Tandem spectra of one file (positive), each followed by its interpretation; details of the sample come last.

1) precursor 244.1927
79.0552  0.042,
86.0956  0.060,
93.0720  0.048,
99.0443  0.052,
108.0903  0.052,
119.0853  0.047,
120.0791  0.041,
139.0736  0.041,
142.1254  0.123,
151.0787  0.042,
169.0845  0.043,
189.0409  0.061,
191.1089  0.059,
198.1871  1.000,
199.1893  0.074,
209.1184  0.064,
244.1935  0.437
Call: Likely formula C13H25NO3 ([M+H]+, ion C13H26NO3+). Likely class: Carboxylic acids and derivatives. Estimated probability 0.73. It comes off at 3.0 min.
Annotated peaks: 244.1935 = C13H26NO3+ (precursor) | 198.1871 = C12H24NO+ (CH2O2 lost) | 119.0853 = C9H11+ | 99.0443 = C5H7O2+ | 79.0552 = C6H7+

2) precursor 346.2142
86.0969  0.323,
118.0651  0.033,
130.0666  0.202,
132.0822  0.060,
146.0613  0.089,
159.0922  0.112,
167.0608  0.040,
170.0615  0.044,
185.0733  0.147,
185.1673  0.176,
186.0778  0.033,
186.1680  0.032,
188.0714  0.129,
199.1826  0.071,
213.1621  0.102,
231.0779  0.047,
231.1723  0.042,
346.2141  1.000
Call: Ion formula probably C19H28N3O3+. Estimated probability 0.58. It comes off at 2.8 min.
Annotated peaks: 346.2141 = C19H28N3O3+ (precursor) | 231.1723 = C11H23N2O3+ | 231.0779 = C12H11N2O3+ | 213.1621 = C11H21N2O2+ | 199.1826 = C11H23N2O+ | 188.0714 = C11H10NO2+ | 185.1673 = C10H21N2O+ | 185.0733 = C11H9N2O+ | 170.0615 = C11H8NO+ | 167.0608 = C11H7N2+ | 159.0922 = C10H11N2+ | 146.0613 = C9H8NO+ | 132.0822 = C9H10N+ | 130.0666 = C9H8N+ | 118.0651 = C8H8N+ | 86.0969 = C5H12N+
Ranked candidates for C19H27N3O3 [M+H]+: NCCCCCCCC(=O)NC(Cc1c[nH]c2ccccc12)C(=O)O (in silico): 0.11 | other: 0.89

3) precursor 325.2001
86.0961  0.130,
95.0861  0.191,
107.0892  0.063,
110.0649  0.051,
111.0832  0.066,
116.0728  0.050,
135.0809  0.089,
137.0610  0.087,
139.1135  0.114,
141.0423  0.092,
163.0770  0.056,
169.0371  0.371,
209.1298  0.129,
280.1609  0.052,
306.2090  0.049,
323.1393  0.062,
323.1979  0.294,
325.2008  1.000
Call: Low-mass fragments fit 139.1135 C9H15O+, 95.0861 C7H11+, 86.0961 C5H12N+. It comes off at 3.1 min.

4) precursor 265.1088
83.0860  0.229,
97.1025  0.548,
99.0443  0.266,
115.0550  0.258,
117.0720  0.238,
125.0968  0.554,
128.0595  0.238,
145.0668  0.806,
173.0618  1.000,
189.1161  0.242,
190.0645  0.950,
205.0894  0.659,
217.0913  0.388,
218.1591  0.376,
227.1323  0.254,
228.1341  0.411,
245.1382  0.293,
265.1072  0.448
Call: Precursor loses C2H4O2 to 205.0894. Low-mass fragments fit 117.0720 C9H9+, 115.0550 C9H7+, 97.1025 C7H13+, 83.0860 C6H11+. It comes off at 2.9 min.

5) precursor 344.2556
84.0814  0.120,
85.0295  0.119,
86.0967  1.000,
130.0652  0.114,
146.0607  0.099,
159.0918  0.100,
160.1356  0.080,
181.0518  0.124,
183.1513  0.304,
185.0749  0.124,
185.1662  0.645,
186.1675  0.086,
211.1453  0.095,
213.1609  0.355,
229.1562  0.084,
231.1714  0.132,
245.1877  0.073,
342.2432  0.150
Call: Likely formula C17H33N3O4 ([M+H]+, ion C17H34N3O4+). Estimated probability 0.83. It comes off at 2.9 min.
Annotated peaks: 245.1877 = C12H25N2O3+ (C5H9NO lost) | 231.1714 = C11H23N2O3+ | 229.1562 = C11H21N2O3+ | 213.1609 = C11H21N2O2+ | 211.1453 = C11H19N2O2+ | 185.1662 = C10H21N2O+ | 183.1513 = C10H19N2O+ | 181.0518 = C9H9O4+ | 160.1356 = C8H18NO2+ | 146.0607 = C9H8NO+ | 130.0652 = C9H8N+ | 86.0967 = C5H12N+ | 85.0295 = C4H5O2+ | 84.0814 = C5H10N+
Ranked candidates for C17H33N3O4 [M+H]+: Ile-Val-Ile, CCC(C)C(N)C(=O)NC(C(=O)NC(C(=O)O)C(C)CC)C(C)C: 0.15 | Leu-Val-Ile, CCC(C)C(NC(=O)C(NC(=O)C(N)CC(C)C)C(C)C)C(=O)O: 0.05 | Val-Ile-Ile, CCC(C)C(NC(=O)C(NC(=O)C(N)C(C)C)C(C)CC)C(=O)O: 0.05 | Val-Ile-Leu, CCC(C)C(NC(=O)C(N)C(C)C)C(=O)NC(CC(C)C)C(=O)O: 0.05 | Leu-Val-Leu, CC(C)CC(N)C(=O)NC(C(=O)NC(CC(C)C)C(=O)O)C(C)C: 0.04 | other: 0.66

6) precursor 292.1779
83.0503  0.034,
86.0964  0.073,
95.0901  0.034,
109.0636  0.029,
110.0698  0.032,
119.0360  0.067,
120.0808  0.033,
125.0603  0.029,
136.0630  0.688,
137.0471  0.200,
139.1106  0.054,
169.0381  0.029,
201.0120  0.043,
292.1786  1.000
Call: Low-mass fragments fit 86.0964 C5H12N+. It comes off at 3.0 min.

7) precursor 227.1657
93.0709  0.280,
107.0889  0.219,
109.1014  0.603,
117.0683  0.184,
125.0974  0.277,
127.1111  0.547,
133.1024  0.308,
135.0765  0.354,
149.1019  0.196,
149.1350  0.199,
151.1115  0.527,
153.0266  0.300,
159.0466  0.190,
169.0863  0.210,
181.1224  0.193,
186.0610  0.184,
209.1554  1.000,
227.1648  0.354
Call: Ion formula C13H23O3+; adduct and structure open. It comes off at 3.0 min.

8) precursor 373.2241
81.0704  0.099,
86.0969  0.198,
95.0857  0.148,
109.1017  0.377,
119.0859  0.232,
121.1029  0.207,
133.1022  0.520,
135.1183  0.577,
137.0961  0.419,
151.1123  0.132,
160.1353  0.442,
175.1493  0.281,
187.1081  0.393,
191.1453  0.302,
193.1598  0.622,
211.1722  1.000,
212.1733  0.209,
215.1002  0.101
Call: Precursor loses C6H10O5 to 211.1722, C6H12O6 to 193.1598. Low-mass fragments fit 160.1353 C8H18NO2+, 135.1183 C10H15+, 133.1022 C10H13+, 121.1029 C9H13+, 119.0859 C9H11+, 109.1017 C8H13+, 95.0857 C7H11+, 86.0969 C5H12N+, 81.0704 C6H9+. It comes off at 3.0 min.

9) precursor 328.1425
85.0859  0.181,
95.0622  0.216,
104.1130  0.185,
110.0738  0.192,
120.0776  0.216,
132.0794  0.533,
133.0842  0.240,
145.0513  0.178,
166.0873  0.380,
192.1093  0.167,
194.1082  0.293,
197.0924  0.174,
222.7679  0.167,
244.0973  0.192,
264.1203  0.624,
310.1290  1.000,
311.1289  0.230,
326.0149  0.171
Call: Ion formula C15H22NO7+; adduct and structure open. A better scan would help confirm this. It comes off at 2.4 min.

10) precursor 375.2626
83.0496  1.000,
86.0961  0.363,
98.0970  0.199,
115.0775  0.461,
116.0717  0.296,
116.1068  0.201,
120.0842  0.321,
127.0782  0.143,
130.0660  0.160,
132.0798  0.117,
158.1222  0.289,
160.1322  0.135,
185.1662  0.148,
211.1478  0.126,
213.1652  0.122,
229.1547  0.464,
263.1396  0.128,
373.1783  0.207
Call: Low-mass fragments fit 130.0660 C9H8N+, 116.0717 C5H10NO2+, 98.0970 C6H12N+, 86.0961 C5H12N+. It comes off at 2.9 min.

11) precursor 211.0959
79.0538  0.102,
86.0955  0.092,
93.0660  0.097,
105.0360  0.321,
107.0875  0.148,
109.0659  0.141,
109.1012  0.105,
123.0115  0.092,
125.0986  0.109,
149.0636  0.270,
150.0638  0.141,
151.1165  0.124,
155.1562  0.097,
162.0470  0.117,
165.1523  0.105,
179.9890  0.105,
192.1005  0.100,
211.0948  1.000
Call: Precursor loses C5H8O4 to 79.0538. It comes off at 3.0 min.

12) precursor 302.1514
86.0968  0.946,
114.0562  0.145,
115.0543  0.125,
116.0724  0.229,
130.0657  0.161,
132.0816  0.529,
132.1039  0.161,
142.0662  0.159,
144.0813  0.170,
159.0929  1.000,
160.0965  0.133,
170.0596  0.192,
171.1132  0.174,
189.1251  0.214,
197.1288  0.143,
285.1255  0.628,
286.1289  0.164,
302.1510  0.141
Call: [M+H]+ of C16H19N3O3; a weak lead is trp-pro, NC(Cc1c[nH]c2ccccc12)C(=O)N1CCCC1C(=O)O or something close to it. Likely class: Carboxylic acids and derivatives. Estimated probability 0.60. It comes off at 2.8 min.
Annotated peaks: 302.1510 = C16H20N3O3+ (precursor) | 285.1255 = C16H17N2O3+ (NH3 lost) | 197.1288 = C10H17N2O2+ | 171.1132 = C8H15N2O2+ | 159.0929 = C10H11N2+ | 144.0813 = C10H10N+ | 142.0662 = C10H8N+ | 132.1039 = C6H14NO2+ | 132.0816 = C9H10N+ | 130.0657 = C9H8N+ | 116.0724 = C5H10NO2+ | 115.0543 = C9H7+ | 114.0562 = C5H8NO2+ | 86.0968 = C5H12N+
Ranked candidates for C16H19N3O3 [M+H]+: trp-pro, NC(Cc1c[nH]c2ccccc12)C(=O)N1CCCC1C(=O)O: 0.60 | other: 0.40

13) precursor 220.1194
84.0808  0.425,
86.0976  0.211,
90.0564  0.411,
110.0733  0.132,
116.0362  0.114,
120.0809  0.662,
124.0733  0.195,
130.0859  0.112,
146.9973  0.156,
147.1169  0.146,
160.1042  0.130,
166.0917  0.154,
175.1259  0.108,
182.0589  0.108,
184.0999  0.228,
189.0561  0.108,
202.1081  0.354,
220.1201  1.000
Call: Likely formula C9H17NO5 ([M+H]+, ion C9H18NO5+). It comes off at 2.4 min.

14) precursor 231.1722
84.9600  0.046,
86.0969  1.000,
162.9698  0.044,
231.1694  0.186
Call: Likely formula C11H22N2O3 ([M+H]+, ion C11H23N2O3+). A better scan would help confirm this. Estimated probability 0.87. It comes off at 2.4 min.
Annotated peaks: 231.1694 = C11H23N2O3+ (precursor) | 86.0969 = C5H12N+

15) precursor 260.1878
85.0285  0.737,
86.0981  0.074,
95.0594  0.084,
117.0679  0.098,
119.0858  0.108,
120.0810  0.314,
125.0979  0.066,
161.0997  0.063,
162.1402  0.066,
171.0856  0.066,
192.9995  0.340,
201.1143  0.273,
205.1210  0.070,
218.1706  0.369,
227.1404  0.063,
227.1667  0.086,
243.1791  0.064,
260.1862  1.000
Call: Ion formula C13H26NO4+; adduct and structure open. A better scan would help confirm this. Estimated probability 0.96. It comes off at 2.9 min.
Annotated peaks: 260.1862 = C13H26NO4+ (precursor) | 201.1143 = C10H17O4+ (C3H9N lost) | 125.0979 = C8H13O+ | 120.0810 = C8H10N+ | 119.0858 = C9H11+ | 86.0981 = C5H12N+ | 85.0285 = C4H5O2+

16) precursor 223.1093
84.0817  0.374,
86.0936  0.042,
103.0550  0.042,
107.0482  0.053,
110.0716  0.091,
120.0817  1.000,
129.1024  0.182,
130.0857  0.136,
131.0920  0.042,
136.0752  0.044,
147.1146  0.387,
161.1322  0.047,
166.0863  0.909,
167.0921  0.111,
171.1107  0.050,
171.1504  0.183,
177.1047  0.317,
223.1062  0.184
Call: Ion formula C11H15N2O3+; adduct and structure open. A better scan would help confirm this. It comes off at 2.4 min.

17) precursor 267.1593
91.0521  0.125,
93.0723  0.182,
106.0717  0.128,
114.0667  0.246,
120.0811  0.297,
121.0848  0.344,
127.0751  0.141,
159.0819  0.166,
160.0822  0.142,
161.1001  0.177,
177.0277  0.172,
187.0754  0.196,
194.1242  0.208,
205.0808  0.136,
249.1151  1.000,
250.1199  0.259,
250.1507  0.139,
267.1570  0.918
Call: No annotation. It comes off at 2.9 min.

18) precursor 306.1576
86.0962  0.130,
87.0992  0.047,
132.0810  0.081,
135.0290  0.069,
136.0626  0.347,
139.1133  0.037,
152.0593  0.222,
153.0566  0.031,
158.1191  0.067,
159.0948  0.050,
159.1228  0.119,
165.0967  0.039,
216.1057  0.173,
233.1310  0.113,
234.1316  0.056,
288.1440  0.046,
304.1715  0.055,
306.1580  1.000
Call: Likely formula C14H19N5O3 ([M+H]+, ion C14H20N5O3+). A better scan would help confirm this. Estimated probability 0.80. It comes off at 2.9 min.
Annotated peaks: 306.1580 = C14H20N5O3+ (precursor) | 233.1310 = C13H17N2O2+ (CH3N3O lost) | 158.1191 = C8H16NO2+ | 153.0566 = C8H9O3+ | 152.0593 = C7H8N2O2+• | 139.1133 = C9H15O+ | 136.0626 = C5H6N5+ | 132.0810 = C9H10N+ | 86.0962 = C5H12N+

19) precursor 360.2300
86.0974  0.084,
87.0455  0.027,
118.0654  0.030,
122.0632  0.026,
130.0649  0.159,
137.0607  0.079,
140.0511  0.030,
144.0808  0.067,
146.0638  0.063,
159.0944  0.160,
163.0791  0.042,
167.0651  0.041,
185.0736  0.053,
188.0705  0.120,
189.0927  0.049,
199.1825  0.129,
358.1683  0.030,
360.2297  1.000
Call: Ion formula probably C20H30N3O3+. It comes off at 2.9 min.

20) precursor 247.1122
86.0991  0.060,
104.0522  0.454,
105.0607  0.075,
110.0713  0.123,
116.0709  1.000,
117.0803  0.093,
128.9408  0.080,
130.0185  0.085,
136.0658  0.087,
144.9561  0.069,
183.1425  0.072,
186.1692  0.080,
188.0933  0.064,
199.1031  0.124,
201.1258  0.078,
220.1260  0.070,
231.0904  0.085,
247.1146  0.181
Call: Likely formula C10H18N2O3S ([M+H]+, ion C10H19N2O3S+). Estimated probability 0.75. It comes off at 2.4 min.
Annotated peaks: 247.1146 = C10H19N2O3S+ (precursor) | 201.1258 = C9H17N2O3+ (CH2S lost) | 116.0709 = C5H10NO2+
Ranked candidates for C10H18N2O3S [M+H]+: Methionylproline, CSCCC(N)C(=O)N1CCCC1C(=O)O: 0.38 | other: 0.62

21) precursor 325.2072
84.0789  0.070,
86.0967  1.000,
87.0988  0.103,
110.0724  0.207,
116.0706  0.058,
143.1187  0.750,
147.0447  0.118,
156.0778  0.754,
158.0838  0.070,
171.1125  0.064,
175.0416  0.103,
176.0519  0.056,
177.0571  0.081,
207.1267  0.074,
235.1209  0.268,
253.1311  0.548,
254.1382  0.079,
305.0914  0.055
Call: Low-mass fragments fit 116.0706 C5H10NO2+, 86.0967 C5H12N+. It comes off at 2.8 min.

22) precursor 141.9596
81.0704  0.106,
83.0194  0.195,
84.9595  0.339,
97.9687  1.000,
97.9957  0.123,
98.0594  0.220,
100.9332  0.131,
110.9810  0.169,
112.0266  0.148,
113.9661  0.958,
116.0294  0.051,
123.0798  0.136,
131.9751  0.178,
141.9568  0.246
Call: Reads as inorganic or metal-containing ion. Estimated probability 0.80. It comes off at 2.4 min.

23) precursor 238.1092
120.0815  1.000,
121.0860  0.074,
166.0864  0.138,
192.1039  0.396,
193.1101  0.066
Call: [M+H]+ of C12H15NO4; best candidate, uncertain: N-lactoyl-phenylalanine, CC(O)C(=O)NC(Cc1ccccc1)C(=O)O. Estimated probability 0.59. It comes off at 2.9 min.
Annotated peaks: 192.1039 = C11H14NO2+ (CH2O2 lost) | 166.0864 = C9H12NO2+ (C3H4O2 lost) | 120.0815 = C8H10N+
Ranked candidates for C12H15NO4 [M+H]+: N-lactoyl-phenylalanine, CC(O)C(=O)NC(Cc1ccccc1)C(=O)O: 0.59 | 3-hydroxypropionyl phenylalanine, O=C(CCO)NC(Cc1ccccc1)C(=O)O: 0.07 | other: 0.34

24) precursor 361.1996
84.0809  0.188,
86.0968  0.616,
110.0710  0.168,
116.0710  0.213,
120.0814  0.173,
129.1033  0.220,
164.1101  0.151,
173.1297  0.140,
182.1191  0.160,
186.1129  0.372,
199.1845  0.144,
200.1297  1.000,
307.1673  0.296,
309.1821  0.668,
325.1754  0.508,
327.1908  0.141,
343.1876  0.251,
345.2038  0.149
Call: Ion formula probably C16H29N2O7+. A better scan would help confirm this. Estimated probability 0.77. It comes off at 2.7 min.
Annotated peaks: 343.1876 = C16H27N2O6+ (H2O lost) | 307.1673 = C16H23N2O4+ (3 H2O lost) | 200.1297 = C10H18NO3+ | 186.1129 = C9H16NO3+ | 182.1191 = C10H16NO2+ | 173.1297 = C8H17N2O2+ | 129.1033 = C6H13N2O+ | 120.0814 = C8H10N+ | 116.0710 = C5H10NO2+ | 86.0968 = C5H12N+ | 84.0809 = C5H10N+

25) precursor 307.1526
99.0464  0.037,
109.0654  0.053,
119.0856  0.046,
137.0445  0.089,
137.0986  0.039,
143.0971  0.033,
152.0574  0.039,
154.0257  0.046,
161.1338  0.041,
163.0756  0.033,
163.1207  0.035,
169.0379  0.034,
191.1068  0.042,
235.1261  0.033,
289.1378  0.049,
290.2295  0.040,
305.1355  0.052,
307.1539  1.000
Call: Ion formula probably C15H24NaO5+. It comes off at 3.0 min.

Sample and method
Source: Homo sapiens
MS platform: maXis
Recent antibiotic use: <1 month
Extract: ethanol extraction
Material: stool
Clinical group: rotavirus vaccine responder
Data set: CMI - UVA Fecal Metabolomics 10.11.2018
Keywords: CMI, GNPS, Fecal, Metabolomics
